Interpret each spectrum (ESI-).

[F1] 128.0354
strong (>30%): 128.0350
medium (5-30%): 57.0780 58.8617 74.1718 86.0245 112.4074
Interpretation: Composition C5H6NO3-; not identified further. A better scan would help confirm this. Eluted at 706 s. CE 35.

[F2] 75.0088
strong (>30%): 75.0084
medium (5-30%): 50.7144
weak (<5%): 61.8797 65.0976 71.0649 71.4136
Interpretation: Composition C2H3O3-; not identified further. A better scan would help confirm this. Eluted at 716 s. CE 35.

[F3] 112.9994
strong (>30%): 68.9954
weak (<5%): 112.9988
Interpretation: Tentative composition C3HN2O3-. A better scan would help confirm this. Much of the strong signal is not assigned to this ion. The spectrum may be mixed. Eluted at 719 s. CE 35.

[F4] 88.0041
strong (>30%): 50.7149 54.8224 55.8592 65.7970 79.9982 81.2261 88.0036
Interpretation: Tentative composition C2H2NO3-. A better scan would help confirm this. Much of the strong signal is not assigned to this ion. Eluted at 705 s. CE 35.

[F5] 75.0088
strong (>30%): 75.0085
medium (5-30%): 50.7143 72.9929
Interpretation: Composition C2H3O3-; not identified further. A better scan would help confirm this. Eluted at 703 s. CE 35.

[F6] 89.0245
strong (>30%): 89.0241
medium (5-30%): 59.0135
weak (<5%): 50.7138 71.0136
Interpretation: Likely formula C3H6O3 ([M-H]-, ion C3H5O3-). Class: Organooxygen compounds. Eluted at 718 s. CE 35.
Assigned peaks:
89.0241: C3H5O3- precursor
71.0136: C3H3O2- (loss of H2O)
59.0135: C2H3O2- (loss of CH2O)
Structure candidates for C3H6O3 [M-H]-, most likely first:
Glyceraldehyde, O=CC(O)CO (18%)
3-hydroxypropionic acid, O=C(O)CCO (16%)
Lactic acid, CC(O)C(=O)O (5%)
something else (61%)

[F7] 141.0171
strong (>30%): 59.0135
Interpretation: Composition C4H6NaO4-; not identified further. Another ion of the same compound would help confirm this. Eluted at 713 s. CE 35.
Assigned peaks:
59.0135: C2H3O2- (loss of C2H3NaO2)

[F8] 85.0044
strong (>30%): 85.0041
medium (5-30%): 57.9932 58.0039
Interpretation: Likely formula C2H2N2O2 ([M-H]-, ion C2HN2O2-). A better scan would help confirm this. Eluted at 714 s. CE 35.
Assigned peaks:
85.0041: C2HN2O2- precursor
57.9932: CNO2- (loss of HCN)

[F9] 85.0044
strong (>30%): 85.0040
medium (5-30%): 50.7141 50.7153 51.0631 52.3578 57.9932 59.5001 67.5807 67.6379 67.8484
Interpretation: Composition C2HN2O2-; not identified further. A better scan would help confirm this. Eluted at 704 s. CE 35.

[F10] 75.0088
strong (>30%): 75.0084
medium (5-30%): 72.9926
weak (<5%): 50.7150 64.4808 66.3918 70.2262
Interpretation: Composition C2H3O3-; not identified further. A better scan would help confirm this. Eluted at 707 s. CE 35.

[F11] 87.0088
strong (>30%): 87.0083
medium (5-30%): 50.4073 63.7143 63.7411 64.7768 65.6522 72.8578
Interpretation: Tentative composition C3H3O3-. A better scan would help confirm this. Eluted at 716 s. CE 35.

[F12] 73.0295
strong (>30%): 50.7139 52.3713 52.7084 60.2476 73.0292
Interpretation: Composition C3H5O2-; not identified further. A better scan would help confirm this. Eluted at 706 s. CE 35.

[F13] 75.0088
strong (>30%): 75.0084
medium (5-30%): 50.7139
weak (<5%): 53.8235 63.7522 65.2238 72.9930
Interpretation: Composition C2H3O3-; not identified further. A better scan would help confirm this. Eluted at 712 s. CE 35.

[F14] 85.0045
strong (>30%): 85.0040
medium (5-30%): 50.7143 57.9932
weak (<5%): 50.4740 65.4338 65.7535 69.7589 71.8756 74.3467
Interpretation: Composition C2HN2O2-; not identified further. A better scan would help confirm this. Eluted at 718 s. CE 35.

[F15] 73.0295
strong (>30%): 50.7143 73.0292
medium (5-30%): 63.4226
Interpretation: Composition C3H5O2-; not identified further. A better scan would help confirm this. Eluted at 711 s. CE 35.

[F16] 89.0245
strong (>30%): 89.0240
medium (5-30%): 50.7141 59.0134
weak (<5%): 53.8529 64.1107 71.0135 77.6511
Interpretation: Likely formula C3H6O3 ([M-H]-, ion C3H5O3-). Class: Organooxygen compounds. Eluted at 704 s. CE 35.
Assigned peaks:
89.0240: C3H5O3- precursor
71.0135: C3H3O2- (loss of H2O)
59.0134: C2H3O2- (loss of CH2O)
Structure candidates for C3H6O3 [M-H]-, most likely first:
Glyceraldehyde, O=CC(O)CO (18%)
3-hydroxypropionic acid, O=C(O)CCO (16%)
Lactic acid, CC(O)C(=O)O (5%)
something else (61%)

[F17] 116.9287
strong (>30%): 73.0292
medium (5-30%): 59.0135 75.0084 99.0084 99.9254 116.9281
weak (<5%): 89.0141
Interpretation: Reads as inorganic or metal-containing ion. A better scan would help confirm this. The spectrum may be mixed. Eluted at 705 s. CE 35.

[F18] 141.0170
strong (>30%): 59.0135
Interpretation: Tentative composition C4H6NaO4-. Another ion of the same compound would help confirm this. Eluted at 704 s. CE 35.
Assigned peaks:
59.0135: C2H3O2- (loss of C2H3NaO2)

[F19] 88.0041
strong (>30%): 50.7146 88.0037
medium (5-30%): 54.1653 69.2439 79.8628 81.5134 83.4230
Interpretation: Composition C2H2NO3-; not identified further. A better scan would help confirm this. Much of the strong signal is not assigned to this ion. Eluted at 719 s. CE 35.

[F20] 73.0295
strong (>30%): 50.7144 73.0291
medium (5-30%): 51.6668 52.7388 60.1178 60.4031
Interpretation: Composition C3H5O2-; not identified further. A better scan would help confirm this. Eluted at 716 s. CE 35.

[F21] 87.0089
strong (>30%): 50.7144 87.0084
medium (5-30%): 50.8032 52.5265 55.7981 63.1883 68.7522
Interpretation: Composition C3H3O3-; not identified further. A better scan would help confirm this. Much of the strong signal is not assigned to this ion. Eluted at 711 s. CE 35.

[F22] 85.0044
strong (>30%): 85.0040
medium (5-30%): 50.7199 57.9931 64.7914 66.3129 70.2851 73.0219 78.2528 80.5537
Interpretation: Composition C2HN2O2-; not identified further. A better scan would help confirm this. Eluted at 709 s. CE 35.

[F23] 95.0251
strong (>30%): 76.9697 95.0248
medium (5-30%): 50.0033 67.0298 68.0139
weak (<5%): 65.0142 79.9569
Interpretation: Likely formula C4H4N2O ([M-H]-, ion C4H3N2O-). Eluted at 713 s. CE 35.

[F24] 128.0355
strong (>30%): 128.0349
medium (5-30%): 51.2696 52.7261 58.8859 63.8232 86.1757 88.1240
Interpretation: Composition C5H6NO3-; not identified further. A better scan would help confirm this. Eluted at 718 s. CE 35.

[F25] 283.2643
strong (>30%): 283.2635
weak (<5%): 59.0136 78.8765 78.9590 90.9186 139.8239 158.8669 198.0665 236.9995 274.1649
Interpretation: Likely formula C18H36O2 ([M-H]-, ion C18H35O2-). Eluted at 719 s. CE 35.

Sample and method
Organism: Homo sapiens
MS platform: Thermo Orbitrap Fusion Lumos Tribrid
Run details: material: pre-infusion CD19 CAR-T cells; clinical group: leukemia; method: HILIC negative mode; sample source: CAR-T cells; outcome: Long term responders
Project: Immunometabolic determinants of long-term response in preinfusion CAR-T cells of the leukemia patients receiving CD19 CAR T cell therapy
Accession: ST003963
